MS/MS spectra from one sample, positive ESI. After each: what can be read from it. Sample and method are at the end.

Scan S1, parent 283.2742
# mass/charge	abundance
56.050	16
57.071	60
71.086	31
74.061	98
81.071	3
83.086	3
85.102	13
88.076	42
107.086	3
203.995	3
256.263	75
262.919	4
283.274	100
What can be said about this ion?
Likely formula C17H34N2O ([M+H]+, ion C17H35N2O+). Confidence 0.71. Observed at 460 s.
Annotated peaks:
56.050: C3H6N+
57.071: C4H9+
71.086: C5H11+
74.061: C3H8NO+
85.102: C6H13+
88.076: C4H10NO+
256.263: C16H34NO+ loss of HCN
283.274: C17H35N2O+ precursor

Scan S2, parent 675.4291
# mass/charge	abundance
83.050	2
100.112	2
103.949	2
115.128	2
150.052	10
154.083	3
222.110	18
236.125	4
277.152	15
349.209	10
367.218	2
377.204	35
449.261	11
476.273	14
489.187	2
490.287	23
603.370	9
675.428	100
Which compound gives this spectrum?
Low-mass fragments fit 100.112 C6H14N+, 83.050 C5H7O+. Observed at 466 s.

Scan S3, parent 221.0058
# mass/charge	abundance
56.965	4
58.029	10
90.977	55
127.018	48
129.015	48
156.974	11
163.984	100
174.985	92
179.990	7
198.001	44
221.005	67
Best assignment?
The ion is C8H9Cl2N2O+. The selected precursor is its M+2 isotope peak. Observed at 265 s.

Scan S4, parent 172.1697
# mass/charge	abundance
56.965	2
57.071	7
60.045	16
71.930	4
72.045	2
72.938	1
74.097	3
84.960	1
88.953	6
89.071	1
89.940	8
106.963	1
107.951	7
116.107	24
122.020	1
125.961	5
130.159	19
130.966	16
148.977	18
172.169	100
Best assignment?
Tentatively N,N-Dibutylacetamide, CCCCN(CCCC)C(C)=O (C10H21NO, [M+H]+). Likely class: Carboxylic acids and derivatives. Confidence 0.67. Observed at 294 s.
Annotated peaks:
57.071: C4H9+
60.045: C2H6NO+
72.045: C3H6NO+
74.097: C4H12N+ loss of C6H10O
116.107: C6H14NO+ loss of C4H8
130.159: C8H20N+ loss of C2H2O
172.169: C10H22NO+ precursor
Possible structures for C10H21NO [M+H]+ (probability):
N,N-Dibutylacetamide, CCCCN(CCCC)C(C)=O (0.67)
something else (0.33)

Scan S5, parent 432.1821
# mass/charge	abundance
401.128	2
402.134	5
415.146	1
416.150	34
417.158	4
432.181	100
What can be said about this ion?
Ion formula probably C26H27N2O2S+. The selected precursor is its M+1 isotope peak. Observed at 553 s.

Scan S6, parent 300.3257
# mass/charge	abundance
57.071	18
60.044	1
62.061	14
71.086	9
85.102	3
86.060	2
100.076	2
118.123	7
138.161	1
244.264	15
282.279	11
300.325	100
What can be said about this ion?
Likely formula C19H41NO ([M+H]+, ion C19H42NO+). Confidence 0.72. Observed at 358 s.
Annotated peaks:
57.071: C4H9+
60.044: C2H6NO+
62.061: C2H8NO+
71.086: C5H11+
85.102: C6H13+
118.123: C6H16NO+
244.264: C15H34NO+ loss of C4H8
300.325: C19H42NO+ precursor

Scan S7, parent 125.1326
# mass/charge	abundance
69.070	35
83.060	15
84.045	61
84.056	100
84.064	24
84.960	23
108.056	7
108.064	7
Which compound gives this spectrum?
Ion formula probably C9H17+. Observed at 478 s.

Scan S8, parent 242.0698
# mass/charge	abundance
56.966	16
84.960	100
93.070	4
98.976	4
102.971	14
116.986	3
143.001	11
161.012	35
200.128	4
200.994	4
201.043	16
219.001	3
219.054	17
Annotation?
Reads as calcium adduct ion (CaC9H16NO4+). Confidence 0.87. Observed at 34 s.

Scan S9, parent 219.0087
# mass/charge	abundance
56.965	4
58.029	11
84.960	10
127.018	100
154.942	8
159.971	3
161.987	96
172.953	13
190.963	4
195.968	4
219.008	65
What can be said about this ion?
Likely CNC(=O)Nc1ccc(Cl)c(Cl)c1 (C8H8Cl2N2O, [M+H]+). Confidence 0.71. Observed at 264 s.
Annotated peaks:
58.029: C2H4NO+
84.960: CH3Cl2+
127.018: C6H6ClN+•
161.987: C6H6Cl2N+ from *Nc1ccc(Cl)c(Cl)c1
219.008: C8H9Cl2N2O+ precursor
Possible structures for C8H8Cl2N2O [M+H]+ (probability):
CNC(=O)Nc1ccc(Cl)c(Cl)c1 (0.71)
1-(2,6-dichlorophenyl)-3-methylurea, CNC(=O)Nc1c(Cl)cccc1Cl (0.06)
something else (0.23)

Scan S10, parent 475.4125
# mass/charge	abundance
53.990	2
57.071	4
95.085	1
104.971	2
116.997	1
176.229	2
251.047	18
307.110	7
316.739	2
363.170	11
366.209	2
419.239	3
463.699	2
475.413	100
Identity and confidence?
Low-mass fragments fit 95.085 C7H11+, 57.071 C4H9+. Observed at 572 s.

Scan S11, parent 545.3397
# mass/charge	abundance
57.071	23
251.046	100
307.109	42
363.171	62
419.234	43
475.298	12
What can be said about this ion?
Ranked ion formulas (unconfirmed): C32H50O5P+ 0.32. Low-mass fragments fit 57.071 C4H9+. Observed at 569 s.

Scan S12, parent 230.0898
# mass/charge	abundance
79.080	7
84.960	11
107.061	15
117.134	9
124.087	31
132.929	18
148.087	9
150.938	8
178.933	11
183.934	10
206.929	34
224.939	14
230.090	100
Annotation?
Low-mass fragments fit 148.087 C8H10N3+, 124.087 C6H10N3+, 107.061 C6H7N2+. Observed at 172 s.

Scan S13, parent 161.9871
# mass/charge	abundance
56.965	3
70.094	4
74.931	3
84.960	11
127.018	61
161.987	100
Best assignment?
Tentatively 3,4-dichloroaniline, Nc1ccc(Cl)c(Cl)c1 (C6H5Cl2N, [M+H]+). Likely class: Benzene and substituted derivatives. Confidence 0.68. Observed at 269 s.
Annotated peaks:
84.960: CH3Cl2+ loss of C5H3N
127.018: C6H6ClN+•
161.987: C6H6Cl2N+ precursor
Possible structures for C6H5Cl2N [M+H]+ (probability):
3,4-dichloroaniline, Nc1ccc(Cl)c(Cl)c1 (0.68)
2,5-Dichloroaniline, Nc1cc(Cl)ccc1Cl (0.03)
3,5-Dichloroaniline, Nc1cc(Cl)cc(Cl)c1 (0.03)
something else (0.26)

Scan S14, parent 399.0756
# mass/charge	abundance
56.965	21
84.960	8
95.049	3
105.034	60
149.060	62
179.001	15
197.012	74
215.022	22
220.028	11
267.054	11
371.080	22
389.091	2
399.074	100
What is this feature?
Ranked ion formulas (unconfirmed): C18H15N4O5S+ 0.31. Observed at 356 s.

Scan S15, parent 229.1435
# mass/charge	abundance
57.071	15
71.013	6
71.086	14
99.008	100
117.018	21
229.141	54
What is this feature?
Ranked ion formulas (unconfirmed): C12H21O4+ 0.89. Top candidate: [M+H]+ of C12H20O4. Under C12H21O4+: main product ions: 117.018 C4H5O4+, 99.008 C4H3O3+, 71.086 C5H11+, 71.013 C3H3O2+, 57.071 C4H9+. Observed at 523 s.

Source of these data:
MS platform: Q Exactive Plus
Material: backyard soil
Setting: city: Blue Springs
State: MO
Method: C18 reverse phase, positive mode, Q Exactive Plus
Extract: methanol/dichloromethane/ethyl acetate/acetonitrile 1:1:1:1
Data set: Universtiy of Oklahoma USA soils 2019
